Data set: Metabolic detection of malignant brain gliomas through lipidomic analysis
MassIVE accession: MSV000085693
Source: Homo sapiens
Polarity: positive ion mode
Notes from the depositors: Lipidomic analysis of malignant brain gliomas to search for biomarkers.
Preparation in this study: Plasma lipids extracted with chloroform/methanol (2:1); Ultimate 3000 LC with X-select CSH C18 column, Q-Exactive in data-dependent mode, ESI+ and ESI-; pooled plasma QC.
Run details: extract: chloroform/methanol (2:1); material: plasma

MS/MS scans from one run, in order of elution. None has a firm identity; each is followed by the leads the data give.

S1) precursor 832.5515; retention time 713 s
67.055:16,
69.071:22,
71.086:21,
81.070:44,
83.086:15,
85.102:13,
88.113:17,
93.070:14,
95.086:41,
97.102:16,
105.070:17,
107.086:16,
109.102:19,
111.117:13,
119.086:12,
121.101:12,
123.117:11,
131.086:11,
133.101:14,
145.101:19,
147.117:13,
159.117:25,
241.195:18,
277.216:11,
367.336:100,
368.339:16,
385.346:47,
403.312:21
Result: Small ions: 159.117 C12H15+, 95.086 C7H11+, 81.070 C6H9+, 71.086 C5H11+, 69.071 C5H9+.

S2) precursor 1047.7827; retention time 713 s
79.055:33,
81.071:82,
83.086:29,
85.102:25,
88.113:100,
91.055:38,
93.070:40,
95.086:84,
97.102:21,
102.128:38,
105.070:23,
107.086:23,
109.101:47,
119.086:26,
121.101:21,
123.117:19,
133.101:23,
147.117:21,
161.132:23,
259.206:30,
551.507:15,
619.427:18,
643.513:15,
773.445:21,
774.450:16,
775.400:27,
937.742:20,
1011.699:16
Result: Small ions: 109.101 C8H13+, 95.086 C7H11+, 93.070 C7H9+, 88.113 C5H14N+, 81.071 C6H9+.

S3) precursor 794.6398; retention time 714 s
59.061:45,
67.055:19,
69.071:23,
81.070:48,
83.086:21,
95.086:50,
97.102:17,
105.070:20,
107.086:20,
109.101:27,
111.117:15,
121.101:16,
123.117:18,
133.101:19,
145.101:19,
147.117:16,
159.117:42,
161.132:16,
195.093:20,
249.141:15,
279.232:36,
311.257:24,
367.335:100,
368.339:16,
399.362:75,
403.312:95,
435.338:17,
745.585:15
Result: Ion formula probably C49H86NaO6+.

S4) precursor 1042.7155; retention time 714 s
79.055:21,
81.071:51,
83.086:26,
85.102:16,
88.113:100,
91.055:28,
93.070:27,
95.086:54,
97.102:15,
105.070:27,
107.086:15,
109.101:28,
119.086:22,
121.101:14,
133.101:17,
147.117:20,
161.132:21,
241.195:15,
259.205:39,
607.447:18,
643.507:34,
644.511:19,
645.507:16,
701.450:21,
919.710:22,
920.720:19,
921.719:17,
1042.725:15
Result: Small ions: 109.101 C8H13+, 95.086 C7H11+, 91.055 C7H7+, 88.113 C5H14N+, 81.071 C6H9+. Often a marker: 91.055 (benzyl or tropylium); isomers are possible.

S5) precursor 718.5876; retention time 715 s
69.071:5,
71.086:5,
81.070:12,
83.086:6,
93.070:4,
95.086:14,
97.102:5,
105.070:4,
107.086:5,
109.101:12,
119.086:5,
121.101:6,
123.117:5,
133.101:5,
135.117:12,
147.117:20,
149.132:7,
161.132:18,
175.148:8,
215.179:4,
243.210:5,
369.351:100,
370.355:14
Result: Small ions: 161.132 C12H17+, 147.117 C11H15+, 135.117 C10H15+, 109.101 C8H13+, 95.086 C7H11+.

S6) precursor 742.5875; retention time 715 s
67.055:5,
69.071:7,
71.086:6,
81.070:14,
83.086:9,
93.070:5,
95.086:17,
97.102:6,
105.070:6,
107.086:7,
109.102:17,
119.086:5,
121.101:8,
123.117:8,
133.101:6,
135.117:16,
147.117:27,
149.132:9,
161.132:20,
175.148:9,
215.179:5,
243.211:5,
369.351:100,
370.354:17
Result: Small ions: 161.132 C12H17+, 147.117 C11H15+, 135.117 C10H15+, 109.102 C8H13+, 95.086 C7H11+.

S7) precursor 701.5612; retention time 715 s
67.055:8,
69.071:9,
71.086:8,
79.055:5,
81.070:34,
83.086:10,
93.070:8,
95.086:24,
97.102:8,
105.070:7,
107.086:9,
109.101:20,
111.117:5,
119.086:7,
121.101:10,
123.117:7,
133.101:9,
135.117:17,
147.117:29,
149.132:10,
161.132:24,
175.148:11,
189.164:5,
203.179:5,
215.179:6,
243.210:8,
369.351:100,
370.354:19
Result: Formula candidates: C46H73N2O3+ 0.08. Small ions: 161.132 C12H17+, 147.117 C11H15+, 109.101 C8H13+, 95.086 C7H11+, 81.070 C6H9+.

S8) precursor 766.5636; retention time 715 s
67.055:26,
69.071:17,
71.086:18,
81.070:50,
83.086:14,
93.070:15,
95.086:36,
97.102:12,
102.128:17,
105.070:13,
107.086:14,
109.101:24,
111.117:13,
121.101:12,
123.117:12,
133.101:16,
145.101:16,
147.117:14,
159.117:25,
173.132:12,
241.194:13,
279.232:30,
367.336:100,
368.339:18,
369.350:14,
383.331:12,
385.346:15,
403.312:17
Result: Small ions: 159.117 C12H15+, 109.101 C8H13+, 95.086 C7H11+, 81.070 C6H9+, 67.055 C5H7+.

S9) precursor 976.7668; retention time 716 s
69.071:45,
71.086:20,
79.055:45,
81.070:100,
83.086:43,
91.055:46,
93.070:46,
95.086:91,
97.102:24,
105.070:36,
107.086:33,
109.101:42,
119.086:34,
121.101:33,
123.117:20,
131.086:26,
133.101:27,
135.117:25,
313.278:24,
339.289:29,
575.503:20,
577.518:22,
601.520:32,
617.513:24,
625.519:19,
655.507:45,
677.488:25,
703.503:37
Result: Small ions: 95.086 C7H11+, 93.070 C7H9+, 91.055 C7H7+, 81.070 C6H9+, 69.071 C5H9+. Often a marker: 91.055 (benzyl or tropylium); isomers are possible.

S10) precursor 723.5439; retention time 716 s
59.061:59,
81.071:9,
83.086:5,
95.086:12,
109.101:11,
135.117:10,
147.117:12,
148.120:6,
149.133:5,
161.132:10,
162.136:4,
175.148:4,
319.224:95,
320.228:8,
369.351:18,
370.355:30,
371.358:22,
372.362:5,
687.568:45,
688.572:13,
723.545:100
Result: Losses from the precursor: HCl to 687.568. Small ions: 161.132 C12H17+, 147.117 C11H15+, 109.101 C8H13+, 95.086 C7H11+, 59.061 C2H7N2+.

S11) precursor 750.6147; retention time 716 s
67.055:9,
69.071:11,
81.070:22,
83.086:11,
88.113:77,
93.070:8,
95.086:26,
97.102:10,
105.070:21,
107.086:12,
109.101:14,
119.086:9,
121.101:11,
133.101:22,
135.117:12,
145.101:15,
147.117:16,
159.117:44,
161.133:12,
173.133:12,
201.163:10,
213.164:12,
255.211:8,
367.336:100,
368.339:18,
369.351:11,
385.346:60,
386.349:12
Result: Formula candidates: C52H80NO2+ 0.09. Small ions: 159.117 C12H15+, 133.101 C10H13+, 95.086 C7H11+, 88.113 C5H14N+, 81.070 C6H9+.

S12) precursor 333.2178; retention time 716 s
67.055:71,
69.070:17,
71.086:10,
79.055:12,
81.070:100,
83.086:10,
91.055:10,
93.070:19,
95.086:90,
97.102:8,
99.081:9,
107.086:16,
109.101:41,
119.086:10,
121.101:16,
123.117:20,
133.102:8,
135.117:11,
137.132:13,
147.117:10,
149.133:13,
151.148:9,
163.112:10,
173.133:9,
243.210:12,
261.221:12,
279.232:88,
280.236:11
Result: Small ions: 123.117 C9H15+, 109.101 C8H13+, 95.086 C7H11+, 81.070 C6H9+, 67.055 C5H7+.

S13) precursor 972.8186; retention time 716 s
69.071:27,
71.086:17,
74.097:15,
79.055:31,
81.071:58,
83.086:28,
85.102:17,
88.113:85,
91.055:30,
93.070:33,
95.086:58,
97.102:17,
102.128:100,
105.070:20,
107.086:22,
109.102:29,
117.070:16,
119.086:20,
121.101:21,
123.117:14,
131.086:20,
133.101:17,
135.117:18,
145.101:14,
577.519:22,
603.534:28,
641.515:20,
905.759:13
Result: Small ions: 102.128 C6H16N+, 95.086 C7H11+, 93.070 C7H9+, 88.113 C5H14N+, 81.071 C6H9+.

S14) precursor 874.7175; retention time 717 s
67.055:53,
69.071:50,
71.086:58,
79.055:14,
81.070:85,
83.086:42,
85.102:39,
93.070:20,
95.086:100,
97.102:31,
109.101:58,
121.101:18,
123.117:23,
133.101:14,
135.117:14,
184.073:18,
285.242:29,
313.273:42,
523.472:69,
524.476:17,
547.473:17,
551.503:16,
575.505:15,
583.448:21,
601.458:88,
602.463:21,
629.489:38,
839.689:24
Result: Small ions: 109.101 C8H13+, 95.086 C7H11+, 81.070 C6H9+, 71.086 C5H11+, 67.055 C5H7+.

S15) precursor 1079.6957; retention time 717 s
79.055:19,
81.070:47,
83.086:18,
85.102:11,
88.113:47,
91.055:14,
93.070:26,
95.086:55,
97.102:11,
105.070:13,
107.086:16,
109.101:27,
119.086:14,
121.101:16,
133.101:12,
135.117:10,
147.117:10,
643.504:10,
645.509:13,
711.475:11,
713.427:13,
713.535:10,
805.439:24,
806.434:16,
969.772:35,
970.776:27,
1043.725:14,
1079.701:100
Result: Losses from the precursor: HCl to 1043.725. Small ions: 109.101 C8H13+, 95.086 C7H11+, 93.070 C7H9+, 88.113 C5H14N+, 81.070 C6H9+.

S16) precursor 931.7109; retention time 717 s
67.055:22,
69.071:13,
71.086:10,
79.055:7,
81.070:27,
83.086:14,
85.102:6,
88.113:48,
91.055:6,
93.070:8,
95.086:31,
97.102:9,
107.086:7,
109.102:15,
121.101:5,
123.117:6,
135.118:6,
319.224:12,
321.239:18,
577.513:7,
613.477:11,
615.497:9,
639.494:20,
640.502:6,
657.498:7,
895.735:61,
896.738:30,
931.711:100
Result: Losses from the precursor: HCl to 895.735. Small ions: 109.102 C8H13+, 95.086 C7H11+, 88.113 C5H14N+, 81.070 C6H9+, 67.055 C5H7+.

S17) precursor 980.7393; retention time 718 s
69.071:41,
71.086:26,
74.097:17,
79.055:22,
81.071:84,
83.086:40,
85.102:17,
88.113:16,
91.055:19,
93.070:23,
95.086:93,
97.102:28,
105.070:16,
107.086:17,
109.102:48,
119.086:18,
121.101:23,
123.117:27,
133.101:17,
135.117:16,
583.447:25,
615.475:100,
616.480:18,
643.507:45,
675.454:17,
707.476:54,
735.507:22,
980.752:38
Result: Small ions: 109.102 C8H13+, 95.086 C7H11+, 83.086 C6H11+, 81.071 C6H9+, 69.071 C5H9+.

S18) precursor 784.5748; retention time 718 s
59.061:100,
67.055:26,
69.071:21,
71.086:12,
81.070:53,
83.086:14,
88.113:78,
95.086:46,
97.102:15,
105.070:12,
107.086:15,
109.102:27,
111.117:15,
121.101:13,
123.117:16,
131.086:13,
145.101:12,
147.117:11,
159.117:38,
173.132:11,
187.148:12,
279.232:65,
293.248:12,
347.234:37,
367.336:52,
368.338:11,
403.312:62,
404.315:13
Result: Small ions: 159.117 C12H15+, 95.086 C7H11+, 88.113 C5H14N+, 81.070 C6H9+, 59.061 C2H7N2+.

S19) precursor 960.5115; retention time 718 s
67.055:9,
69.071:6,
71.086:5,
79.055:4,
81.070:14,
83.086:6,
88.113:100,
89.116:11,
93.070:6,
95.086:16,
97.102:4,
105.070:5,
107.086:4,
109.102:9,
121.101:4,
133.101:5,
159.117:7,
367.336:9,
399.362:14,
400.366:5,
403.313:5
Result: Small ions: 109.102 C8H13+, 95.086 C7H11+, 88.113 C5H14N+, 81.070 C6H9+, 67.055 C5H7+.
